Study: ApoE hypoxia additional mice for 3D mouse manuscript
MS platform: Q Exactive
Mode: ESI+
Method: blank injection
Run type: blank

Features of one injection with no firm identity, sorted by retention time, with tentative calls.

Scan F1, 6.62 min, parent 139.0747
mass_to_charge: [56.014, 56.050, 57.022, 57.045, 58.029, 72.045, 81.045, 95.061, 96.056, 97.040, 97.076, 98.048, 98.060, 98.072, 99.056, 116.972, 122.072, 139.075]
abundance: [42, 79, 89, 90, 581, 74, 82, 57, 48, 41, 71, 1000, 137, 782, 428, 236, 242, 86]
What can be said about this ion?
Fragments with one fitting formula: 122.072 C6H8N3+, 99.056 C4H7N2O+, 98.072 C4H8N3+, 98.060 C5H8NO+, 97.076 C5H9N2+, 95.061 C5H7N2+, 81.045 C4H5N2+, 72.045 C3H6NO+.

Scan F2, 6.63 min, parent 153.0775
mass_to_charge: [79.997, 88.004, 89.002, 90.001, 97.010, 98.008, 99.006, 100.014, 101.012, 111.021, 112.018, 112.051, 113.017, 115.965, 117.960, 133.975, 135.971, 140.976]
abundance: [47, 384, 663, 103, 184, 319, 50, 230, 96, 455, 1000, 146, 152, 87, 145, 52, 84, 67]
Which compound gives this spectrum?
Ion formula probably C6H9N4O+. This spectrum alone may not be enough to confirm it. Some main peaks are unassigned, so the spectrum may be mixed.

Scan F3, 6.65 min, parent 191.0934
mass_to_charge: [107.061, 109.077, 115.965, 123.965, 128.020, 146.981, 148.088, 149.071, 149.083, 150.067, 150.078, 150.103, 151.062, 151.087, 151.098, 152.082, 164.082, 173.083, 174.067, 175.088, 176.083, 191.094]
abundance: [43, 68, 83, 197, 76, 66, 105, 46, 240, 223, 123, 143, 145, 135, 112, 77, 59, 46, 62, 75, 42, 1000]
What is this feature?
Ion formula probably C9H11N4O+.
Peak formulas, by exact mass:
  m/z 191.094 C9H11N4O+ (precursor)
  m/z 174.067 C9H8N3O+ (loss of NH3)
  m/z 173.083 C9H9N4+ (loss of H2O)
  m/z 164.082 C8H10N3O+ (loss of HCN)
  m/z 152.082 C7H10N3O+ (loss of C2HN)
  m/z 151.087 C8H11N2O+ (loss of CN2)
  m/z 151.062 C6H7N4O+ (loss of C3H4)
  m/z 150.067 C7H8N3O+ (loss of C2H3N)
  m/z 149.083 C7H9N4+ (loss of C2H2O)
  m/z 149.071 C8H9N2O+ (loss of CH2N2)
  m/z 148.088 C8H10N3+ (loss of HNCO)
  m/z 109.077 C6H9N2+ (loss of C3H2N2O)
  m/z 107.061 C6H7N2+ (loss of C3H4N2O)

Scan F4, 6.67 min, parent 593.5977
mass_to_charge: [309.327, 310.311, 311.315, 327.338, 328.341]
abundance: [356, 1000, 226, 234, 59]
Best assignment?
Likely CCCCCCCCCCCCCCCCCC(=O)NCCNC(=O)CCCCCCCCCCCCCCCCC or a close isomer (C38H76N2O2, [M+H]+).
Chance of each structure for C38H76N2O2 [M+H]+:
  CCCCCCCCCCCCCCCCCC(=O)NCCNC(=O)CCCCCCCCCCCCCCCCC (75%)
  something else (25%)
Peak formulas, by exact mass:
  m/z 327.338 C20H43N2O+
  m/z 310.311 C20H40NO+
  m/z 309.327 C20H41N2+

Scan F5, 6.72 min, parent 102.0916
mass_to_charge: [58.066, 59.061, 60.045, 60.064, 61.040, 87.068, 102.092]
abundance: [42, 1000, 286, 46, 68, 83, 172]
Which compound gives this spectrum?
Composition C5H12NO+; not identified further. Some main peaks are unassigned, so the spectrum may be mixed.

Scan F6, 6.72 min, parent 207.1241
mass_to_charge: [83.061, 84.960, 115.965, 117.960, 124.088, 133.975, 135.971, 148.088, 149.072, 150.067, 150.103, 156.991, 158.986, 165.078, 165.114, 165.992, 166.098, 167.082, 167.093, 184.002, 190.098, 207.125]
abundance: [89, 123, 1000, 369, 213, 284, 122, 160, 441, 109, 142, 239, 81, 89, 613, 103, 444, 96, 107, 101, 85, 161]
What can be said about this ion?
Ion formula probably C10H15N4O+. This ion alone may not settle the call.

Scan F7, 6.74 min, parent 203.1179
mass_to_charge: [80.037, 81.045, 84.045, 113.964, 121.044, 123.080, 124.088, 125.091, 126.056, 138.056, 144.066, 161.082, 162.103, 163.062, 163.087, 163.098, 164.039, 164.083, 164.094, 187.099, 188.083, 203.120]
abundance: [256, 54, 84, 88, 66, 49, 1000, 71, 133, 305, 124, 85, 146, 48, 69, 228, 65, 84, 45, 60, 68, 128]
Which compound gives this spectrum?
Fragments with one fitting formula: 162.103 C9H12N3+, 144.066 C6H10NO3+, 84.045 C4H6NO+, 81.045 C4H5N2+.

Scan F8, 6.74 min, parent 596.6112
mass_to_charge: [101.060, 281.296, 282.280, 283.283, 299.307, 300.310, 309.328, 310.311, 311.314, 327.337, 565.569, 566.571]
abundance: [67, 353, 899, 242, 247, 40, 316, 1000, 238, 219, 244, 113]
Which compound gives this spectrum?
Tentatively N-[2-(heptadecanoylamino)ethyl]octadecanamide, CCCCCCCCCCCCCCCCCC(=O)NCCNC(=O)CCCCCCCCCCCCCCCC or a related isomer (C37H74N2O2, [M+NH4]+).
Chance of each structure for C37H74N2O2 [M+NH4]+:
  N-[2-(heptadecanoylamino)ethyl]octadecanamide, CCCCCCCCCCCCCCCCCC(=O)NCCNC(=O)CCCCCCCCCCCCCCCC (51%)
  something else (49%)
Peak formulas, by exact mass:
  m/z 565.569 C36H73N2O2+ (loss of CH5N)
  m/z 327.337 C20H43N2O+
  m/z 310.311 C20H40NO+
  m/z 309.328 C20H41N2+
  m/z 299.307 C18H39N2O+
  m/z 282.280 C18H36NO+
  m/z 281.296 C18H37N2+
  m/z 101.060 C5H9O2+
